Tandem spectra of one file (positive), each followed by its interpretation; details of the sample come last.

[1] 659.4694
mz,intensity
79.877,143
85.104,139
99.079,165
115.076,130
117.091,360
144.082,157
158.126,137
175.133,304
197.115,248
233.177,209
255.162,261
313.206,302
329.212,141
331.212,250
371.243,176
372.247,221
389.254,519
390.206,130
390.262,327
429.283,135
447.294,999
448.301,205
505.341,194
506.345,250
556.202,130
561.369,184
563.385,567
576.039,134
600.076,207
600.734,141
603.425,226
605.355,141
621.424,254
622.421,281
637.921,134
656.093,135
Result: Low-mass fragments fit 117.091 C6H13O2+, 115.076 C6H11O2+. RT 8.7 min.

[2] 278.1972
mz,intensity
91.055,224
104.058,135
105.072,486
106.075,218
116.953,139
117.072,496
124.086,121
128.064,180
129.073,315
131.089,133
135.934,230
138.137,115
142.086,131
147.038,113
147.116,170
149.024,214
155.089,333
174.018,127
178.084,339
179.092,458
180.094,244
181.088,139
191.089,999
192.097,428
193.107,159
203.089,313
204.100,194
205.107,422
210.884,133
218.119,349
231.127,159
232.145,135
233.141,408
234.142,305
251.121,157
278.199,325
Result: Low-mass fragments fit 124.086 C6H10N3+. RT 12.8 min.

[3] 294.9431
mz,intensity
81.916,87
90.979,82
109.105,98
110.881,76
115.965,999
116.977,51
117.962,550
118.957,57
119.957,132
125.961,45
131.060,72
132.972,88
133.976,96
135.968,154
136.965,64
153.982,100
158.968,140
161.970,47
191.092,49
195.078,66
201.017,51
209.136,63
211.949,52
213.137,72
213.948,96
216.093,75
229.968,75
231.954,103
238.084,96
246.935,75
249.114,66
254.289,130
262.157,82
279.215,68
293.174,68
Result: Reads as inorganic or metal-containing ion. RT 13.7 min.

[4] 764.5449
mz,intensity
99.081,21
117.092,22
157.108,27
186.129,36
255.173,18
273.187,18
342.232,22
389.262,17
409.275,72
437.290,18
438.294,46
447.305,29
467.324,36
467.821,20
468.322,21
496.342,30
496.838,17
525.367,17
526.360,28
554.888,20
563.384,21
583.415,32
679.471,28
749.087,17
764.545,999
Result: Low-mass fragments fit 157.108 C6H13N4O+, 117.092 C6H13O2+. RT 12.2 min.

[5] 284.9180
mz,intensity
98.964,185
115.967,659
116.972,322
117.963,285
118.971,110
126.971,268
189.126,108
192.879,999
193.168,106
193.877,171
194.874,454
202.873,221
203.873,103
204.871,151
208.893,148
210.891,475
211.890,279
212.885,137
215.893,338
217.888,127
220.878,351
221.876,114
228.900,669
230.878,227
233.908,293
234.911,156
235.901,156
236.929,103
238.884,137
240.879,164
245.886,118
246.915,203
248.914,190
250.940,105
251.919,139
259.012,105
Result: Reads as inorganic or metal-containing ion. RT 13.1 min.

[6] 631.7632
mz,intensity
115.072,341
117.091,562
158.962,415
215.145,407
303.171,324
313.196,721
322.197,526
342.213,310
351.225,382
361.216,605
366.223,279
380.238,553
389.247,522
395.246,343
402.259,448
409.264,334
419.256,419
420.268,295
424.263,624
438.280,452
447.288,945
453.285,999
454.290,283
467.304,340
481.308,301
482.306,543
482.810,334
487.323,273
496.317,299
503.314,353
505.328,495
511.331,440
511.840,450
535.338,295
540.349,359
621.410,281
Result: Low-mass fragments fit 117.091 C6H13O2+. RT 10.1 min.

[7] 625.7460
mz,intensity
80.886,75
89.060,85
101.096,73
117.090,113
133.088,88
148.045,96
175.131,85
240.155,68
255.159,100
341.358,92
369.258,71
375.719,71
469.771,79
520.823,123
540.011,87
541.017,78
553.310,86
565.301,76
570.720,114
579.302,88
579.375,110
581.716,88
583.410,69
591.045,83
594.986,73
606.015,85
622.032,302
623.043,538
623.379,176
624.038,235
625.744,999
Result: Low-mass fragments fit 101.096 C6H13O+, 89.060 C4H9O2+. RT 8.8 min.

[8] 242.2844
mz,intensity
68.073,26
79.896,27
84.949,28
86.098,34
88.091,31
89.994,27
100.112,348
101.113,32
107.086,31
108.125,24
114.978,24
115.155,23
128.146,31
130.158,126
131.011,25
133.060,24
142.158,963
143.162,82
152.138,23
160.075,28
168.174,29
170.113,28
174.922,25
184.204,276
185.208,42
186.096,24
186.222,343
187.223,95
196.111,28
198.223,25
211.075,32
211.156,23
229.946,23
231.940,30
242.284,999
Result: Neutral losses: C4H8 to 186.222. The ion is C16H36N+. Likely class: Organonitrogen compounds. This scan alone may not settle the call. RT 14.0 min.

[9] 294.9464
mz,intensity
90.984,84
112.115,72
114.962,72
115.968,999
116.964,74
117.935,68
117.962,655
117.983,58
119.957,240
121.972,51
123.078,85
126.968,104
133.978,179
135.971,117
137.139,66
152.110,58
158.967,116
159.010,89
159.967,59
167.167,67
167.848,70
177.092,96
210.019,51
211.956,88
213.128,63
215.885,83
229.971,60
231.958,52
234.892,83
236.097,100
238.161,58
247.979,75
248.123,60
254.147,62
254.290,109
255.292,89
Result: Reads as inorganic or metal-containing ion. RT 13.6 min.

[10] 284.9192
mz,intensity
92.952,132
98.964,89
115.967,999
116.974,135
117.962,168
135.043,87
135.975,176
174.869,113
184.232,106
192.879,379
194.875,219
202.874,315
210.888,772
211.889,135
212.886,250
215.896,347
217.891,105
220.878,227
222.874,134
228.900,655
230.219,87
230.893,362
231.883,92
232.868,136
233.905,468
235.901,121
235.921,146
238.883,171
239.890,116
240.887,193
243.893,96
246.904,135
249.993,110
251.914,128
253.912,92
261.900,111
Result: Reads as inorganic or metal-containing ion. This scan alone may not settle the call. RT 13.6 min.

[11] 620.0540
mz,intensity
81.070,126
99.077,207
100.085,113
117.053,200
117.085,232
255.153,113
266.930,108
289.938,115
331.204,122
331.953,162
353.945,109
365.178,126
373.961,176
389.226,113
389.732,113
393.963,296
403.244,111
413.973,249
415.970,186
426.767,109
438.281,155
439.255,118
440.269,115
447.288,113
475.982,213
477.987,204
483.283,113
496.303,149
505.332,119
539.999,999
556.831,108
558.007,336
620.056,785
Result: Reads as inorganic or metal-containing ion. This scan alone may not settle the call. RT 8.9 min.

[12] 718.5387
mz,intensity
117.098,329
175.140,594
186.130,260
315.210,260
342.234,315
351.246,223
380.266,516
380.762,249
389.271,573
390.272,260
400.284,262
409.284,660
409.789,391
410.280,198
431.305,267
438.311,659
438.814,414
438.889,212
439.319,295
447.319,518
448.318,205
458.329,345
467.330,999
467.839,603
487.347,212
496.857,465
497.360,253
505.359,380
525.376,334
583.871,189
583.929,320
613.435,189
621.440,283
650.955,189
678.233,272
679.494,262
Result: Ion formula probably C39H77NO8P+. This scan alone may not settle the call. RT 11.5 min.

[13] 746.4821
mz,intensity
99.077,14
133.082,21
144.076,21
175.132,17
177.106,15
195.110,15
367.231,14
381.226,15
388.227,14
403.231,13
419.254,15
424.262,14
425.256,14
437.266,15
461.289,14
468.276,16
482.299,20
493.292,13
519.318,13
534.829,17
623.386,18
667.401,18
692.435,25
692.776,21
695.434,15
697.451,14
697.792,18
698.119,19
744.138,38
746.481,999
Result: Ion formula probably C42H68NO10+. RT 9.9 min.

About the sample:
Source: Mus musculus
Acquired on: maXis
Time: day after treatment: d16
Method: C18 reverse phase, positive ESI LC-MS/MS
Treatment stage: Post-treatment
Treatment: 2FL in drinking water
Material: feces
